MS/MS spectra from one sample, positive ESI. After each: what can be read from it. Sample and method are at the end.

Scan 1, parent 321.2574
# MAIN PEAKS [> 20 %]
321.258 [precursor]
# OTHER PEAKS [≤ 20 %]
81.070 [C6H9+] 95.086 [C7H11+] 105.070 [C8H9+] 107.086 [C8H11+] 109.101 [C8H13+] 145.101 [C11H13+] 159.117 [C12H15+] 173.133 [C13H17+] 199.148 [C15H19+] 211.148 [C16H19+] 225.164 [C17H21+] 265.195 [C20H25+] 279.210 [C21H27+]
Call: Tentative composition C24H33+. This scan alone may not settle the call. Estimated probability 0.85. Retention time: 5.1 min.
Chance of each structure for C24H36O2 [M+H-2H2O]+: CC12CCC(O)CC1=CC(O)C1C2CCC2(C)C(C3=CCCC3)CCC12: 0.26; CC#CC(C)(O)C1CCC2C3CC=C4CC(O)CCC4(C)C3CCC21C: 0.05; CC12CCC(C3=CCCC3)CC1=CC(O)C1C2CCC2(C)C(O)CCC12: 0.05; C=CCC1(O)CC2C3CC=C4CC(O)CCC4(C)C3CCC2(C)C1=CC: 0.03; other: 0.61

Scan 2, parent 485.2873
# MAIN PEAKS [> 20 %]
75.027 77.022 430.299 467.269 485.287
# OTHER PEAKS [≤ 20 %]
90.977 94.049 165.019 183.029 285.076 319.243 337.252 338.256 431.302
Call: Ion formula C27H42NaO6+; adduct and structure open. This scan alone may not settle the call. Retention time: 5.1 min.

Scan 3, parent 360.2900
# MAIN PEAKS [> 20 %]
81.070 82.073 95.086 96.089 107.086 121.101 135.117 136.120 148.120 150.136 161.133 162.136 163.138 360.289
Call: Fragments with one fitting formula: 161.133 C12H17+, 135.117 C10H15+, 121.101 C9H13+, 107.086 C8H11+, 95.086 C7H11+, 81.070 C6H9+. Retention time: 5.1 min.

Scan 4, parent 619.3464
# MAIN PEAKS [> 20 %]
202.084 [C10H13NNaO2+] 315.168 327.168
# OTHER PEAKS [≤ 20 %]
148.073 [C7H11NNaO+] 184.073 203.087 283.178 316.172 328.171 619.347 [precursor]
Call: [M+Na]+ of C33H48N4O6, probably Stercobilinogen, CCC1C(=O)NC(Cc2[nH]c(Cc3[nH]c(CC4NC(=O)C(C)C4CC)c(C)c3CCC(=O)O)c(CCC(=O)O)c2C)C1C. Estimated probability 0.77. Retention time: 5.2 min.
Chance of each structure for C33H48N4O6 [M+Na]+: Stercobilinogen, CCC1C(=O)NC(Cc2[nH]c(Cc3[nH]c(CC4NC(=O)C(C)C4CC)c(C)c3CCC(=O)O)c(CCC(=O)O)c2C)C1C: 0.77; other: 0.23

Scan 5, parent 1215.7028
# MAIN PEAKS [> 20 %]
202.084 315.168
# OTHER PEAKS [≤ 20 %]
148.073 [C7H11NNaO+] 184.074 203.087 283.179 316.171 327.168 619.347 620.349
Call: Tentative composition C66H96N8NaO12+. Estimated probability 0.88. Retention time: 5.2 min.
Chance of each structure for C33H48N4O6 [2M+Na]+: Stercobilinogen, CCC1C(=O)NC(Cc2[nH]c(Cc3[nH]c(CC4NC(=O)C(C)C4CC)c(C)c3CCC(=O)O)c(CCC(=O)O)c2C)C1C: 0.30; other: 0.70

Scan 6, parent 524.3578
# MAIN PEAKS [> 20 %]
453.300 [C29H41O4+] 471.312 [C29H43O5+]
# OTHER PEAKS [≤ 20 %]
108.081 121.101 145.102 [C11H13+] 147.117 [C11H15+] 159.118 [C12H15+] 199.148 [C15H19+] 213.164 358.201 427.970 449.453 454.303 460.092
Call: C29H50NO7+; most likely C29H46O7 as [M+NH4]+. No structure assigned. Estimated probability 0.87. Retention time: 5.2 min.
Chance of each structure for C29H46O7 [M+NH4]+: CC(CCC(=O)OC1CCCOC1=O)C1CCC2C3C(O)CC4CC(O)CCC4(C)C3CC(O)C12C (in silico): 0.07; COC(=O)CCC(C)C1CCC2C3C(O)CC4CC(O)C(C(C)=O)C(C(C)=O)C4(C)C3CC(O)C12C: 0.04; CC(CCC(=O)OC1CCOC(=O)C1)C1CCC2C3C(O)CC4CC(O)CCC4(C)C3CC(O)C12C (in silico): 0.03; other: 0.86

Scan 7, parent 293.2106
# MAIN PEAKS [> 20 %]
55.055 [C4H7+] 67.055 [C5H7+] 79.055 [C6H7+] 81.070 [C6H9+] 93.070 [C7H9+] 95.086 [C7H11+] 107.086 [C8H11+] 109.101 [C8H13+] 121.101 [C9H13+] 149.096 [C10H13O+] 151.112 [C10H15O+] 168.102 275.201 [C18H27O2+] 293.210 [precursor]
Call: Ion formula C18H29O3+; adduct and structure open. Estimated probability 1.00. Retention time: 5.2 min.

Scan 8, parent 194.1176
# MAIN PEAKS [> 20 %]
135.044 [C8H7O2+] 194.118 [precursor]
# OTHER PEAKS [≤ 20 %]
58.066 [C3H8N+] 71.952 81.070 [C6H9+] 107.049 107.086 111.968 112.979 129.979 130.989 133.101 [C10H13+] 135.117 [C10H15+] 148.977
Call: C11H16NO2+; most likely C11H16NO2 as [M]+. No structure assigned. Estimated probability 0.80. Retention time: 5.2 min.
Chance of each structure for C11H16NO2 [M]+: (4-carboxyphenyl)methyl-trimethylazanium, C[N+](C)(C)Cc1ccc(C(=O)O)cc1: 0.48; (3-carboxyphenyl)methyl-trimethylazanium, C[N+](C)(C)Cc1cccc(C(=O)O)c1: 0.03; other: 0.49

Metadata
Organism or sample type: Rattus norvegicus
Acquired on: Q Exactive
Study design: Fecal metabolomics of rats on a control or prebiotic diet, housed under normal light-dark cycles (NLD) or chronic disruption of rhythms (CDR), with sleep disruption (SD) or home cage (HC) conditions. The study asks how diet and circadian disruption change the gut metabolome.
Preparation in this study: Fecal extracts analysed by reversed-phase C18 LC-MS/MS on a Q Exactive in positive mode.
Setting: chronic disruption of rhythms
Treatment: control diet
Material: feces
Data set: ONR Primary - Rat - fecal
Keywords: ONR, Stool, metabolomics, sleep, GNPS
Repository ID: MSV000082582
